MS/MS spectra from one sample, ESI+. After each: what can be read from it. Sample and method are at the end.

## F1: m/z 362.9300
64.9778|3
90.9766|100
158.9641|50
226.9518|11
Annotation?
Reads as salt cluster ion (C2H9O10SNa6+). Eluted at 19.8 min.

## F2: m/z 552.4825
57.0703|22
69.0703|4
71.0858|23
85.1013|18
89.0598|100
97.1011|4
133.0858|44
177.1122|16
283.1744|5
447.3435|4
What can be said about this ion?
Tentatively CCCCCCCCCCCCCCCCCCOCCOCCOCCOCCOCCOCCO or a related isomer (C30H62O7, [M+NH4]+). Eluted at 19.7 min.
Chance of each structure for C30H62O7 [M+NH4]+: CCCCCCCCCCCCCCCCCCOCCOCCOCCOCCOCCOCCO: 66%; not listed: 34%
Peak assignments: m/z 283.1744 C12H27O7+; m/z 85.1013 C6H13+; m/z 71.0858 C5H11+; m/z 57.0703 C4H9+

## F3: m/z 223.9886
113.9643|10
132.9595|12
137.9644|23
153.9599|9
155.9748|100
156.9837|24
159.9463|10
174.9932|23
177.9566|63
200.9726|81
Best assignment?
Likely inorganic or metal-containing ion. Eluted at 20.2 min.

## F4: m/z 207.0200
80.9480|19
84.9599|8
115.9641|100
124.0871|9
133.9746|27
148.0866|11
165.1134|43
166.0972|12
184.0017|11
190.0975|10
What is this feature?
Unknown. Eluted at 19.7 min.

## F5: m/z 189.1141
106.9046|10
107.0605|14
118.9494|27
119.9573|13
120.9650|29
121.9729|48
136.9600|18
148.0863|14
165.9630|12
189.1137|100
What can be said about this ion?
Ion formula probably C10H13N4+. Another ion of the same compound would help confirm this. Some main peaks are unassigned, so the spectrum may be mixed. Eluted at 20.2 min.

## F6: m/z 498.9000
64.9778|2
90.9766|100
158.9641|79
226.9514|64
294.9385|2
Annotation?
Reads as salt cluster ion (C7H3O10F6Na6+). Eluted at 19.7 min.

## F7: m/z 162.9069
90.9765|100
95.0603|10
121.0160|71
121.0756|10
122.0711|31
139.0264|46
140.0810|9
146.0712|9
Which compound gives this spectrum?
No annotation. Eluted at 20.1 min.

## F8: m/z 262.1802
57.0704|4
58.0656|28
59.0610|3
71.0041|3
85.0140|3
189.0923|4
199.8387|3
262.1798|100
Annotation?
The ion is C16H24NO2+. A better scan would help confirm this. Eluted at 20.1 min.
Peak assignments: m/z 262.1798 precursor; m/z 58.0656 C3H8N+; m/z 57.0704 C4H9+

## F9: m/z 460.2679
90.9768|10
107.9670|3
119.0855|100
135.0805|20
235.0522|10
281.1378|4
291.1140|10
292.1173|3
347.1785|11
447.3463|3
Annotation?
Small ions: 135.0805 C9H11O+, 119.0855 C9H11+. Eluted at 19.8 min.

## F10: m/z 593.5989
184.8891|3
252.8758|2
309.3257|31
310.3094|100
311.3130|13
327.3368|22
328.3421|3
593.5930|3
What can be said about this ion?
[M+H]+ of C38H76N2O2; probably CCCCCCCCCCCCCCCCCC(=O)NCCNC(=O)CCCCCCCCCCCCCCCCC or a near isomer. Eluted at 19.6 min.
Chance of each structure for C38H76N2O2 [M+H]+: CCCCCCCCCCCCCCCCCC(=O)NCCNC(=O)CCCCCCCCCCCCCCCCC: 75%; not listed: 25%
Peak assignments: m/z 593.5930 precursor; m/z 327.3368 C20H43N2O+; m/z 310.3094 C20H40NO+; m/z 309.3257 C20H41N2+

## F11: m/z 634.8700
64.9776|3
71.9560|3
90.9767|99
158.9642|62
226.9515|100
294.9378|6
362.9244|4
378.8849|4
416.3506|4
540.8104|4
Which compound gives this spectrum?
Likely inorganic or metal-containing ion. Eluted at 19.9 min.

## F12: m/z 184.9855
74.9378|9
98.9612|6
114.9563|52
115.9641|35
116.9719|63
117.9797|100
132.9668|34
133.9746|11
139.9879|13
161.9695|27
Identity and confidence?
Likely inorganic or metal-containing ion. Eluted at 19.8 min.

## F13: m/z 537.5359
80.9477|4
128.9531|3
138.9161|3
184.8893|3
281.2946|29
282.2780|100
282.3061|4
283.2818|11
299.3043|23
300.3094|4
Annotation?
Tentatively N-[2-(hexadecanoylamino)ethyl]hexadecanamide, CCCCCCCCCCCCCCCC(=O)NCCNC(=O)CCCCCCCCCCCCCCC or a related isomer (C34H68N2O2, [M+H]+). A better scan would help confirm this. Eluted at 19.9 min.
Chance of each structure for C34H68N2O2 [M+H]+: N-[2-(hexadecanoylamino)ethyl]hexadecanamide, CCCCCCCCCCCCCCCC(=O)NCCNC(=O)CCCCCCCCCCCCCCC: 68%; 2-hexyl-N-[2-(2-hexyldecanoylamino)ethyl]decanamide, CCCCCCCCC(CCCCCC)C(=O)NCCNC(=O)C(CCCCCC)CCCCCCCC: 4%; not listed: 28%
Peak assignments: m/z 282.2780 C18H36NO+; m/z 281.2946 C18H37N2+

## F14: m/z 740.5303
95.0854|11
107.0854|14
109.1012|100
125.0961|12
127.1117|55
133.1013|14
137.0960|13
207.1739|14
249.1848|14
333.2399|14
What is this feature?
Ion C41H74NO10+, likely [M+NH4]+ of C41H70O10; structure open. Eluted at 19.8 min.
Peak assignments: m/z 249.1848 C16H25O2+; m/z 207.1739 C14H23O+; m/z 137.0960 C9H13O+; m/z 133.1013 C10H13+; m/z 127.1117 C8H15O+; m/z 125.0961 C8H13O+; m/z 109.1012 C8H13+; m/z 107.0854 C8H11+; m/z 95.0854 C7H11+

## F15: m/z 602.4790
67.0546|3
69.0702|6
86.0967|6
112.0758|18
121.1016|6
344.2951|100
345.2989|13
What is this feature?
Ranked ion formulas (unconfirmed): C37H64NO5+ 0.81. If C37H64NO5+: assigned ions: 344.2951 C23H38NO+, 121.1016 C9H13+, 69.0702 C5H9+. Eluted at 20.2 min.

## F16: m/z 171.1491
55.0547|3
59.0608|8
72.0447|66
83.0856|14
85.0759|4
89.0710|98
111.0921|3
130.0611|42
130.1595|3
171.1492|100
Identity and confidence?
Tentatively 3-Cyclohexyl-1,1-dimethylurea, CN(C)C(=O)NC1CCCCC1 (C9H18N2O, [M+H]+). Eluted at 20.1 min.
Chance of each structure for C9H18N2O [M+H]+: 3-Cyclohexyl-1,1-dimethylurea, CN(C)C(=O)NC1CCCCC1: 52%; not listed: 48%
Peak assignments: m/z 171.1492 precursor; m/z 89.0710 C3H9N2O+ (C6H10 lost); m/z 85.0759 C4H9N2+ (C5H10O lost); m/z 83.0856 C6H11+ (C3H8N2O lost); m/z 72.0447 C3H6NO+ (C6H13N lost); m/z 59.0608 C2H7N2+

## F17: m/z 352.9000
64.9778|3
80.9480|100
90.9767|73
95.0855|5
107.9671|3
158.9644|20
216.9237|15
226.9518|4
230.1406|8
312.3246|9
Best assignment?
Likely inorganic or metal-containing ion. Eluted at 19.7 min.

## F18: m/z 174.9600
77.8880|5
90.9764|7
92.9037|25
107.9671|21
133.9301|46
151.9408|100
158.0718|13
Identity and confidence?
Likely inorganic or metal-containing ion. Eluted at 19.6 min.

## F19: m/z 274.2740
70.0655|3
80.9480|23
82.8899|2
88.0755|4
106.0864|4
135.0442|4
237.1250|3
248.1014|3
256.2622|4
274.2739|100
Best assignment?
The ion is C16H36NO2+. Eluted at 20.0 min.

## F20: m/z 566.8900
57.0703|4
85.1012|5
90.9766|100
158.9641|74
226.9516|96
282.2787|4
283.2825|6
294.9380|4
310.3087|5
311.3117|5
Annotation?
Likely inorganic or metal-containing ion. Eluted at 19.6 min.

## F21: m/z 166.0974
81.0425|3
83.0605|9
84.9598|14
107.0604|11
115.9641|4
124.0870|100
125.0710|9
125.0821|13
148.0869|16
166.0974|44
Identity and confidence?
Ion C8H12N3O+, likely [M+H]+ of C8H11N3O; structure open. Eluted at 19.8 min.
Chance of each structure for C8H11N3O [M+H]+: N-(2,5-dimethylpyrimidin-4-yl)acetamide, CC(=O)Nc1nc(C)ncc1C (in silico): 9%; CC(=O)Nc1cnc(C)nc1C (in silico): 4%; CC(=O)Nc1nc(C)cnc1C (in silico): 4%; not listed: 83%
Peak assignments: m/z 166.0974 precursor; m/z 148.0869 C8H10N3+ (H2O lost); m/z 125.0710 C6H9N2O+ (C2H3N lost); m/z 124.0870 C6H10N3+ (C2H2O lost); m/z 107.0604 C6H7N2+ (C2H5NO lost); m/z 83.0605 C4H7N2+ (C4H5NO lost)

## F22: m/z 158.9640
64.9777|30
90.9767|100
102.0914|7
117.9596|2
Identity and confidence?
Likely inorganic or metal-containing ion. Eluted at 20.1 min.

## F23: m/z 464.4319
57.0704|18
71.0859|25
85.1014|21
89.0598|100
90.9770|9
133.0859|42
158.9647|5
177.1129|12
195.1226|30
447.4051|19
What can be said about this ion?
Tentatively 2-[2-[2-(2-octadecoxyethoxy)ethoxy]ethoxy]ethanol, CCCCCCCCCCCCCCCCCCOCCOCCOCCOCCO or a related isomer (C26H54O5, [M+NH4]+). Class: Organooxygen compounds. Eluted at 19.8 min.
Chance of each structure for C26H54O5 [M+NH4]+: 2-[2-[2-(2-octadecoxyethoxy)ethoxy]ethoxy]ethanol, CCCCCCCCCCCCCCCCCCOCCOCCOCCOCCO: 67%; not listed: 33%
Peak assignments: m/z 447.4051 C26H55O5+ (NH3 lost); m/z 195.1226 C8H19O5+; m/z 85.1014 C6H13+; m/z 71.0859 C5H11+; m/z 57.0704 C4H9+

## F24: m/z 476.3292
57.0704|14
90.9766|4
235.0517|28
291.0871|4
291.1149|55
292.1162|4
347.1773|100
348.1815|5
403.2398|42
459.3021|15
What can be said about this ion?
Tentatively bis(2,4-ditert-butylphenyl) hydrogen phosphite, CC(C)(C)c1ccc(OP(O)Oc2ccc(C(C)(C)C)cc2C(C)(C)C)c(C(C)(C)C)c1 (C28H43O3P, [M+NH4]+). Class: Benzene and substituted derivatives. Eluted at 19.8 min.
Chance of each structure for C28H43O3P [M+NH4]+: bis(2,4-ditert-butylphenyl) hydrogen phosphite, CC(C)(C)c1ccc(OP(O)Oc2ccc(C(C)(C)C)cc2C(C)(C)C)c(C(C)(C)C)c1: 58%; not listed: 42%
Peak assignments: m/z 459.3021 C28H44O3P+ (NH3 lost); m/z 403.2398 C24H36O3P+ (C4H11N lost); m/z 347.1773 C20H28O3P+; m/z 291.1149 C16H20O3P+; m/z 235.0517 C12H12O3P+; m/z 57.0704 C4H9+

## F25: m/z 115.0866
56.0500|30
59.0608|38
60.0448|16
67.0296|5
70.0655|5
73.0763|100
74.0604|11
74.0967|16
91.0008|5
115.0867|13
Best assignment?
Ion C5H11N2O+, likely [M+H]+ of C5H10N2O; structure open. Eluted at 20.0 min.
Chance of each structure for C5H10N2O [M+H]+: N-(1-aminopropylidene)acetamide, CCC(N)=NC(C)=O: 12%; N-ethanimidoyl-N-methylacetamide, CC(=N)N(C)C(C)=O: 5%; not listed: 83%
Peak assignments: m/z 115.0867 precursor; m/z 74.0604 C3H8NO+ (C2H3N lost); m/z 73.0763 C3H9N2+ (C2H2O lost); m/z 70.0655 C4H8N+ (CH3NO lost); m/z 67.0296 C3H3N2+ (C2H8O lost); m/z 60.0448 C2H6NO+ (C3H5N lost); m/z 59.0608 C2H7N2+ (C3H4O lost); m/z 56.0500 C3H6N+ (C2H5NO lost)

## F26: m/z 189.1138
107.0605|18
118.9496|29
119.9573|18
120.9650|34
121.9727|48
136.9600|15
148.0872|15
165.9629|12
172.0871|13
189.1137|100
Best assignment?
Ion formula probably C10H13N4+. Another ion of the same compound would help confirm this. Some main peaks are unassigned, so the spectrum may be mixed. Eluted at 19.7 min.

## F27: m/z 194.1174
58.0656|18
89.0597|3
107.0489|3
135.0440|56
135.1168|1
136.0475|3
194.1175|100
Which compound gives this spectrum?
Tentatively (4-carboxyphenyl)methyl-trimethylazanium, C[N+](C)(C)Cc1ccc(C(=O)O)cc1 (C11H16NO2, [M]+). Eluted at 19.9 min.
Chance of each structure for C11H16NO2 [M]+: (4-carboxyphenyl)methyl-trimethylazanium, C[N+](C)(C)Cc1ccc(C(=O)O)cc1: 58%; (3-carboxyphenyl)methyl-trimethylazanium, C[N+](C)(C)Cc1cccc(C(=O)O)c1: 6%; not listed: 36%
Peak assignments: m/z 194.1175 precursor; m/z 135.0440 C8H7O2+ (C3H9N lost); m/z 107.0489 C7H7O+ (C4H9NO lost); m/z 58.0656 C3H8N+

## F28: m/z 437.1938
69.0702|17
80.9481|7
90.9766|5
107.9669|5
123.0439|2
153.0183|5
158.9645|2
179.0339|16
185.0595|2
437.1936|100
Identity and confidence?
Ion formula probably C24H30NaO6+. Eluted at 20.0 min.
Peak assignments: m/z 437.1936 precursor; m/z 185.0595 C12H9O2+; m/z 179.0339 C9H7O4+; m/z 153.0183 C7H5O4+; m/z 123.0439 C7H7O2+; m/z 69.0702 C5H9+

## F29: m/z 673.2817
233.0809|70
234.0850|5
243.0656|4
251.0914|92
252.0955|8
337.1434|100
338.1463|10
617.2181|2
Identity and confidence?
Ion formula probably C42H41O8+. Eluted at 20.1 min.
Peak assignments: m/z 337.1434 C21H21O4+; m/z 251.0914 C13H15O5+; m/z 243.0656 C14H11O4+; m/z 233.0809 C13H13O4+

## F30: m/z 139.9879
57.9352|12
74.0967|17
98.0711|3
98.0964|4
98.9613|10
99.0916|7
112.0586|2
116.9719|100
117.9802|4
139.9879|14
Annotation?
Reads as nickel adduct ion (NiC4H6N2+). Eluted at 19.8 min.

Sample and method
Instrument: Q-Exactive plus
Preparation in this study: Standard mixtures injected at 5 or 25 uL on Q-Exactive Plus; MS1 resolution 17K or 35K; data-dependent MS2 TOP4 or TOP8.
This injection: material: NIH standard mixture; method: MS1 resolution 17K, TOP8; dose: concentration level 1; run type: standard
Data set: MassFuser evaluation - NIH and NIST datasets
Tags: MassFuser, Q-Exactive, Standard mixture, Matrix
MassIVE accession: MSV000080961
